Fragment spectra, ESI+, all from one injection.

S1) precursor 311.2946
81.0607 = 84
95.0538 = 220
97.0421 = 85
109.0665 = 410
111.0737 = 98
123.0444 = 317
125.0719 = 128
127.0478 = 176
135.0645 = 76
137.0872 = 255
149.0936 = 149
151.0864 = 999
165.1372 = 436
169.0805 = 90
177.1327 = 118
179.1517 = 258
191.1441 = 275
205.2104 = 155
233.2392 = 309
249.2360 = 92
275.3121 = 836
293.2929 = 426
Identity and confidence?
Ion formula probably C20H39O2+. Some main peaks are unassigned, so the spectrum may be mixed. Retention time: 1134 s.

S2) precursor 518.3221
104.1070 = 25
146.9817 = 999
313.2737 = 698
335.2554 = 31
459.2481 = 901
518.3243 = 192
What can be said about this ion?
Ion C24H50NNaO7P+, likely [M+Na]+ of C24H50NO7P; structure open. Class: Glycerophospholipids. (p = 1.00). Retention time: 1135 s.
Assigned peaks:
518.3243 C24H50NNaO7P+ precursor
459.2481 C21H41NaO7P+
313.2737 C19H37O3+
146.9817 C2H5NaO4P+

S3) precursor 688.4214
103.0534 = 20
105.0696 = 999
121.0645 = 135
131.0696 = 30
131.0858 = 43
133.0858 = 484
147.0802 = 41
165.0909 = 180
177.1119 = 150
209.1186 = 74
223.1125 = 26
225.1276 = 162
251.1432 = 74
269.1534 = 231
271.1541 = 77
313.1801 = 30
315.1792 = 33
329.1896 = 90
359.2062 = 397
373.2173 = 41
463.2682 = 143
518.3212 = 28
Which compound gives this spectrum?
Small ions: 133.0858 C6H13O3+, 105.0696 C8H9+. Possible markers: 133.0858 (polyethylene glycol unit). Tentative formulas, best first: C42H58NO7+, score 0.36. Retention time: 1136 s.

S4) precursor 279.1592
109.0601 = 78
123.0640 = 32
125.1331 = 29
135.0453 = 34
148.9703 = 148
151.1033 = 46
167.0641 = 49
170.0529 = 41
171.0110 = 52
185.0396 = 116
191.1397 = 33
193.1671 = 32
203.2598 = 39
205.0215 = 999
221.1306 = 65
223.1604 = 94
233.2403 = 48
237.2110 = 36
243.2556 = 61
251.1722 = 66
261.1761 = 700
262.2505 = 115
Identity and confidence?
Ion formula C16H23O4+; adduct and structure open. A better scan would help confirm this. Some main peaks are unassigned, so the spectrum may be mixed. Retention time: 1138 s.

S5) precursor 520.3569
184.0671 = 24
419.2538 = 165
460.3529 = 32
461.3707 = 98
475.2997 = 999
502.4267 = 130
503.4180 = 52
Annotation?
Ion formula probably C30H51NO4P+. A better scan would help confirm this. Retention time: 1145 s.

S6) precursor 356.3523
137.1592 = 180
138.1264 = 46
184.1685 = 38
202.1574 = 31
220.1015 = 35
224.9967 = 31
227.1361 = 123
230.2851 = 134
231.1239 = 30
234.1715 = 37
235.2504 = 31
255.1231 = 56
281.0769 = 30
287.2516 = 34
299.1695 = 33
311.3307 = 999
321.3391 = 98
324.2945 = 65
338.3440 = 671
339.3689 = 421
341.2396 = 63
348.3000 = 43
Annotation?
Ion formula C22H46NO2+; adduct and structure open. Retention time: 1146 s.

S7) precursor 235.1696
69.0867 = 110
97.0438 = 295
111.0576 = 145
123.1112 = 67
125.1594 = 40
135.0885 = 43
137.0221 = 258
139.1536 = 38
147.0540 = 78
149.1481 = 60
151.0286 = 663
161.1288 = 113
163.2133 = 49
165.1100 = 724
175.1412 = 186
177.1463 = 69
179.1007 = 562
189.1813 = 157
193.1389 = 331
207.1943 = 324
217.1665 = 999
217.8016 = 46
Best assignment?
Ion formula C15H23O2+; adduct and structure open. A better scan would help confirm this. Some main peaks are unassigned, so the spectrum may be mixed. Retention time: 1152 s.

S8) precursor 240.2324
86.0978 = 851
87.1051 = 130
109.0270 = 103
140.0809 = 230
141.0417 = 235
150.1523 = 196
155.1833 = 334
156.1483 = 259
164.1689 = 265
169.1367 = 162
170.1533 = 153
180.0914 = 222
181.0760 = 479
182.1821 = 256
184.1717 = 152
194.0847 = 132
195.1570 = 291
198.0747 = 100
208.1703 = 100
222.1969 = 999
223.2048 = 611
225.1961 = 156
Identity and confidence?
Ion formula C15H30NO+; adduct and structure open. Some main peaks are unassigned, so the spectrum may be mixed. Retention time: 1158 s.

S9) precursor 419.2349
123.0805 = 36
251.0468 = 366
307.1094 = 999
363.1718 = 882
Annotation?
[M+H]+ of C24H35O4P; a weak lead is CC(C)(C)c1ccc(OP(=O)(O)Oc2ccccc2C(C)(C)C)c(C(C)(C)C)c1 or something close to it. (p = 0.50). Retention time: 1160 s.
Assigned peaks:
363.1718 C20H28O4P+
307.1094 C16H20O4P+
251.0468 C12H12O4P+
Ranked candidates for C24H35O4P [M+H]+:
11% CC(C)(C)c1ccc(OP(=O)(O)Oc2ccccc2C(C)(C)C)c(C(C)(C)C)c1
5% CC(C)(C)c1ccc(OP(=O)(O)Oc2ccc(C(C)(C)C)cc2C(C)(C)C)cc1 (in silico)
84% not listed

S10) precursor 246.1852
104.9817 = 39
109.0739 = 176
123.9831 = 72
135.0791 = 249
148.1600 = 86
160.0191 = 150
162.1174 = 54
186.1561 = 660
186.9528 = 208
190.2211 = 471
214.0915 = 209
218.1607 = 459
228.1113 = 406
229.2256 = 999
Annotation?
Ion formula probably C16H24NO+. A better scan would help confirm this. Some main peaks are unassigned, so the spectrum may be mixed. Retention time: 1163 s.

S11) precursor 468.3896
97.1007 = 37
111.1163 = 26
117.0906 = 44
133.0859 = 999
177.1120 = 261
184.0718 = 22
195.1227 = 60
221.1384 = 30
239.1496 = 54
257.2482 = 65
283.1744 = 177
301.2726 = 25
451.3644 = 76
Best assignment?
[M+NH4]+ of C24H50O7; a weak lead is Hexaethylene glycol monododecyl ether, CCCCCCCCCCCCOCCOCCOCCOCCOCCOCCO or something close to it. Class: Organooxygen compounds. (p = 0.52). Retention time: 1164 s.
Assigned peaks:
451.3644 C24H51O7+
283.1744 C12H27O7+
257.2482 C16H33O2+
239.1496 C10H23O6+
195.1227 C8H19O5+
117.0906 C6H13O2+
Ranked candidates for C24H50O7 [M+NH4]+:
34% Hexaethylene glycol monododecyl ether, CCCCCCCCCCCCOCCOCCOCCOCCOCCOCCO
66% not listed

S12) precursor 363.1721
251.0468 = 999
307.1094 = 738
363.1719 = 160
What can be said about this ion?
Ion C20H28O4P+, likely [M+H]+ of C20H27O4P; structure open. (p = 0.72). Retention time: 1165 s.
Assigned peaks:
363.1719 C20H28O4P+ precursor
307.1094 C16H20O4P+
251.0468 C12H12O4P+
Ranked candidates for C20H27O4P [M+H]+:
28% bis(4-tert-butylphenyl) hydrogen phosphate, CC(C)(C)c1ccc(OP(=O)(O)Oc2ccc(C(C)(C)C)cc2)cc1
8% bis(2-tert-butylphenyl) hydrogen phosphate, CC(C)(C)c1ccccc1OP(=O)(O)Oc1ccccc1C(C)(C)C
64% not listed

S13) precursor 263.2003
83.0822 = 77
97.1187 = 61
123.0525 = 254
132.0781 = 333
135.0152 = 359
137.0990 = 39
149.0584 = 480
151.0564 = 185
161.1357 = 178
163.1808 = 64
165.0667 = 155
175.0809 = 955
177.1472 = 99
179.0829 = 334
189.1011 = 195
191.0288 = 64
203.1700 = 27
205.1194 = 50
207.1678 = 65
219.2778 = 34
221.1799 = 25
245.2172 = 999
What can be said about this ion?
Ion formula C17H27O2+; adduct and structure open. A better scan would help confirm this. Some main peaks are unassigned, so the spectrum may be mixed. Retention time: 1170 s.

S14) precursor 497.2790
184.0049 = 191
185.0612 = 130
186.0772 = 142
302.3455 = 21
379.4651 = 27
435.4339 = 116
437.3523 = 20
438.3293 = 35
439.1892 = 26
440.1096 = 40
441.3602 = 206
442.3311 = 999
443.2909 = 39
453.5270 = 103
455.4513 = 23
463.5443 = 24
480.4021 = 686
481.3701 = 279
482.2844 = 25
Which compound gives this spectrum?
Ion formula probably C24H41N4O5S+. A better scan would help confirm this. Some main peaks are unassigned, so the spectrum may be mixed. Retention time: 1173 s.

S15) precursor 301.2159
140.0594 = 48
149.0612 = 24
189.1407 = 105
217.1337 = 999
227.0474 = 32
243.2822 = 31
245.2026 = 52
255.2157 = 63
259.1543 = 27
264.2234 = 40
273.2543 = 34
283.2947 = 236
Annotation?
Ion formula C20H29O2+; adduct and structure open. A better scan would help confirm this. Some main peaks are unassigned, so the spectrum may be mixed. Retention time: 1177 s.

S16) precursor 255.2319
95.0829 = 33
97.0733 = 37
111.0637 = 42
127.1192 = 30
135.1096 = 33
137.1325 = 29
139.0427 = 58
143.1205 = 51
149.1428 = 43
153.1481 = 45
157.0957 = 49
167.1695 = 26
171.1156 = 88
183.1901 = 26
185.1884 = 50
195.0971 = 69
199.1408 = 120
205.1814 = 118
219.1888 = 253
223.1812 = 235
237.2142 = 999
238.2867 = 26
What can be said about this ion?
Ion formula probably C16H31O2+. Some main peaks are unassigned, so the spectrum may be mixed. Retention time: 1181 s.

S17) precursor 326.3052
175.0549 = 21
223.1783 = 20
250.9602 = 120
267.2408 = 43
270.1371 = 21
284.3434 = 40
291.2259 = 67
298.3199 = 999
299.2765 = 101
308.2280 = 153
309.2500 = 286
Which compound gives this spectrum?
Ion formula C20H40NO2+; adduct and structure open. Some main peaks are unassigned, so the spectrum may be mixed. Retention time: 1182 s.

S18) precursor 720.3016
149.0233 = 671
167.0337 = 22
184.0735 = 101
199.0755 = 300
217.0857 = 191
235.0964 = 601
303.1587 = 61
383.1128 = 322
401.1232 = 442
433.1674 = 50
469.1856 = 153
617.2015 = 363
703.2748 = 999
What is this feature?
Ion formula probably C39H46NO12+. (p = 0.69). Retention time: 1190 s.
Assigned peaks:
703.2748 C39H43O12+
617.2015 C34H33O11+
469.1856 C26H29O8+
401.1232 C21H21O8+
383.1128 C21H19O7+
303.1587 C18H23O4+
235.0964 C13H15O4+
217.0857 C13H13O3+
199.0755 C13H11O2+
184.0735 C9H12O4+•
149.0233 C8H5O3+

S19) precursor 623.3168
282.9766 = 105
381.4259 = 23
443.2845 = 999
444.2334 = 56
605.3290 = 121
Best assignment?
Ion formula C27H53NaO12P+; adduct and structure open. A better scan would help confirm this. Retention time: 1192 s.

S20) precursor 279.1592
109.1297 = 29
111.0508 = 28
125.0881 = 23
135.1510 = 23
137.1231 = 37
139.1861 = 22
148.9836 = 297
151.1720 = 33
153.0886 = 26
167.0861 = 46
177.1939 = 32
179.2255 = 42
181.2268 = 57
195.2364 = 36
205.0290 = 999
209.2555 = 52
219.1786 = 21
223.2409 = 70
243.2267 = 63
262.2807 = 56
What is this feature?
Ion formula C16H23O4+; adduct and structure open. A better scan would help confirm this. Some main peaks are unassigned, so the spectrum may be mixed. Retention time: 1203 s.

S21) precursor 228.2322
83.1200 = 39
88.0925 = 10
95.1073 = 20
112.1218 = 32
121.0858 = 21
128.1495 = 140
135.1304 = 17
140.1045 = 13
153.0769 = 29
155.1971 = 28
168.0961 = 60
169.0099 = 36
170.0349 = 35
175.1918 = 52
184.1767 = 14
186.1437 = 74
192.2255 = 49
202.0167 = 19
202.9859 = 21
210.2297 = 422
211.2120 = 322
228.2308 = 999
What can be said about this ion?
Ion formula probably C14H30NO+. A better scan would help confirm this. Retention time: 1206 s.

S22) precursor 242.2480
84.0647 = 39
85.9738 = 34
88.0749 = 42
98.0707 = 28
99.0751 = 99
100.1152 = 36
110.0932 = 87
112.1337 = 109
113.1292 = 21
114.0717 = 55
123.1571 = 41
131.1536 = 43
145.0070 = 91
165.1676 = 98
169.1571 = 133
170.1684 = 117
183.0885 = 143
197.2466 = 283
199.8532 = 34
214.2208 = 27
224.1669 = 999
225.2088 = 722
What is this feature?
Ion formula probably C15H32NO+. A better scan would help confirm this. Retention time: 1209 s.

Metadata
Species: Homo sapiens
Mass spectrometer: LTQ Orbitrap Velos
Preparation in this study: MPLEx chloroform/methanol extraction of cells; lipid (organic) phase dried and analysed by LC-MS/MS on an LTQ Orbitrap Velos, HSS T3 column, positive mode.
Time: 48 h
Treatment: mock infection (no virus)
Method: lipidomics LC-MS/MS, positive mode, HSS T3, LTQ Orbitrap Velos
Material: primary lung fibroblasts
Dataset: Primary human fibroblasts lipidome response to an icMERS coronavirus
